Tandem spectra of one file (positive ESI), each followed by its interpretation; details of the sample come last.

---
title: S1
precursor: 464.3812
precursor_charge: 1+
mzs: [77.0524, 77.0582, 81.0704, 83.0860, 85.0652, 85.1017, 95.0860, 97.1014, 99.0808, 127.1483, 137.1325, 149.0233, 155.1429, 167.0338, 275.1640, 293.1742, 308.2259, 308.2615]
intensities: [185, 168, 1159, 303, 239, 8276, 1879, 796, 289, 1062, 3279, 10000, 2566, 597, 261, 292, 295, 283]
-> Small ions: 137.1325 C10H17+, 127.1483 C9H19+, 97.1014 C7H13+, 95.0860 C7H11+, 85.1017 C6H13+, 81.0704 C6H9+. It comes off at 7.6 min.

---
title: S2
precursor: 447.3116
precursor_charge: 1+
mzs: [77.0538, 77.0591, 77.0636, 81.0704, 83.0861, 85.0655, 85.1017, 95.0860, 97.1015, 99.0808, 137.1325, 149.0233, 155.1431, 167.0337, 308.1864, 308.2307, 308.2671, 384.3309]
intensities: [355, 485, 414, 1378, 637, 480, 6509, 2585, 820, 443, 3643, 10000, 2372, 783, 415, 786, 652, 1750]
ann: [null, "C3H9O2+", null, "C6H9+", "C6H11+", "C5H9O+", "C6H13+", "C7H11+", "C7H13+", "C6H11O+", "C10H17+", "C8H5O3+", "C10H19O+", "C8H7O4+", null, null, null, null]
-> Ion C27H43O5+, likely [M+H]+ of C27H42O5; structure open. It comes off at 7.6 min.

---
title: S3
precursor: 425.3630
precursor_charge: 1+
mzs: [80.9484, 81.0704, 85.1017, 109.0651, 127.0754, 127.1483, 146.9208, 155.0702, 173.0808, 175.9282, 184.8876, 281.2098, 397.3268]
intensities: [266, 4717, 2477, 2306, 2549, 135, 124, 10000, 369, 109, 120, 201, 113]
ann: [null, "C6H9+", "C6H13+ from *CCCC(C)C", "C7H9O+", "C7H11O2+", null, null, "C8H11O3+", null, null, null, null, null]
-> Likely DINCH, CC(C)CCCCCCOC(=O)C1CCCCC1C(=O)OCCCCCCC(C)C (C26H48O4, [M+H]+). Likely class: Fatty Acyls. It comes off at 7.6 min.
Candidates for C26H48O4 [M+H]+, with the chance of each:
DINCH, CC(C)CCCCCCOC(=O)C1CCCCC1C(=O)OCCCCCCC(C)C (0.82)
dinonyl cyclohexane-1,2-dicarboxylate, CCCCCCCCCOC(=O)C1CCCCC1C(=O)OCCCCCCCCC (0.04)
not listed (0.14)

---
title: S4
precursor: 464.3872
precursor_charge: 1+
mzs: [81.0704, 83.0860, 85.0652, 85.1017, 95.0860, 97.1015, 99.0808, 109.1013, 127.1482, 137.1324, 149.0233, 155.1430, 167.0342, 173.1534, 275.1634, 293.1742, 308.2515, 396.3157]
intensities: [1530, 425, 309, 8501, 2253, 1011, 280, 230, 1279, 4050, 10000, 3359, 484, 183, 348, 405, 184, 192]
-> Small ions: 137.1324 C10H17+, 127.1482 C9H19+, 97.1015 C7H13+, 95.0860 C7H11+, 85.1017 C6H13+, 81.0704 C6H9+. It comes off at 7.7 min.

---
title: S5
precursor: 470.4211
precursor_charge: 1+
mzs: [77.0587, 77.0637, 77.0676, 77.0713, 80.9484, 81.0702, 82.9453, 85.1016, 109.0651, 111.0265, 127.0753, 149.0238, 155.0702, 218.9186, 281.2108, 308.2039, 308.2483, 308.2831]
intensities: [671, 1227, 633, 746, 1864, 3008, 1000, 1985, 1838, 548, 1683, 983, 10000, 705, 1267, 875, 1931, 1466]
ann: [null, null, null, null, null, "C6H9+", null, "C6H13+", "C7H9O+", null, "C7H11O2+", null, "C8H11O3+", null, null, null, null, null]
-> Tentatively bis(8-methylnonyl) cyclohexane-1,2-dicarboxylate, CC(C)CCCCCCCOC(=O)C1CCCCC1C(=O)OCCCCCCCC(C)C or a related isomer (C28H52O4, [M+NH4]+). This scan alone may not settle the call. It comes off at 7.7 min.
Candidates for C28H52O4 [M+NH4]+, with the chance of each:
1-O-nonyl 2-O-undecyl cyclohexane-1,2-dicarboxylate, CCCCCCCCCCCOC(=O)C1CCCCC1C(=O)OCCCCCCCCC (0.12)
CC(C)CCCCCCCCOC(=O)C1CCCCC1C(=O)OCCCCCCC(C)C (0.10)
bis(8-methylnonyl) cyclohexane-1,2-dicarboxylate, CC(C)CCCCCCCOC(=O)C1CCCCC1C(=O)OCCCCCCCC(C)C (0.10)
1-O-decyl 2-O-(8-methylnonyl) cyclohexane-1,2-dicarboxylate, CCCCCCCCCCOC(=O)C1CCCCC1C(=O)OCCCCCCCC(C)C (0.03)
bis(8-methylnonyl) cyclohexane-1,4-dicarboxylate, CC(C)CCCCCCCOC(=O)C1CCC(C(=O)OCCCCCCCC(C)C)CC1 (0.03)
not listed (0.62)

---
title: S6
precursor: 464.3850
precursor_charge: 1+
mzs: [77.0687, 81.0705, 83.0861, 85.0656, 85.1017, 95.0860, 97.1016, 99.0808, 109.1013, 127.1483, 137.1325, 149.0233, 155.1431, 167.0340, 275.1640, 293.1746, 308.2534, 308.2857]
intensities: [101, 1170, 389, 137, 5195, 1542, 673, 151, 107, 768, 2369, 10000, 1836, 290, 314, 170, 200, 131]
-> Small ions: 137.1325 C10H17+, 127.1483 C9H19+, 97.1016 C7H13+, 95.0860 C7H11+, 85.1017 C6H13+, 81.0705 C6H9+. Tentative formulas, best first: C25H55NO4P+ 0.14. It comes off at 7.7 min.

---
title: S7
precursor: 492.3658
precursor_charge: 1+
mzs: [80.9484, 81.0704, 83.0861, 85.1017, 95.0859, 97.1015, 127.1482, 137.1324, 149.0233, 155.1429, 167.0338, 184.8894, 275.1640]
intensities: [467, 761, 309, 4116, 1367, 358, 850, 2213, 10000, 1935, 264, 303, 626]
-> Small ions: 137.1324 C10H17+, 127.1482 C9H19+, 95.0859 C7H11+, 85.1017 C6H13+, 81.0704 C6H9+. It comes off at 7.7 min.

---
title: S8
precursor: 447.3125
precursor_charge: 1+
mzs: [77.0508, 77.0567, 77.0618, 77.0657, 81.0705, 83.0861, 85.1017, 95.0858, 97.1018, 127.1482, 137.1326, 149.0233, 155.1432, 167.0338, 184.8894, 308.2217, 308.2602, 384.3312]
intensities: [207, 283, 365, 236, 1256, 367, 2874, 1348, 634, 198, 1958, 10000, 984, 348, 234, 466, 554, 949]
ann: [null, null, null, null, "C6H9+", null, "C6H13+", "C7H11+", "C7H13+", null, "C10H17+", "C8H5O3+", "C10H19O+", null, null, null, null, null]
-> Tentative composition C27H43O5+. This scan alone may not settle the call. It comes off at 7.7 min.

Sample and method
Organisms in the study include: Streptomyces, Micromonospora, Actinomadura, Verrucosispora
MS platform: Q Exactive
Method: Q Exactive, C18, positive mode
Extract: ethyl acetate
Medium: medium A1
Material: bacterial culture crude extract
Time: 7 days
Strain: PTE-047
Study: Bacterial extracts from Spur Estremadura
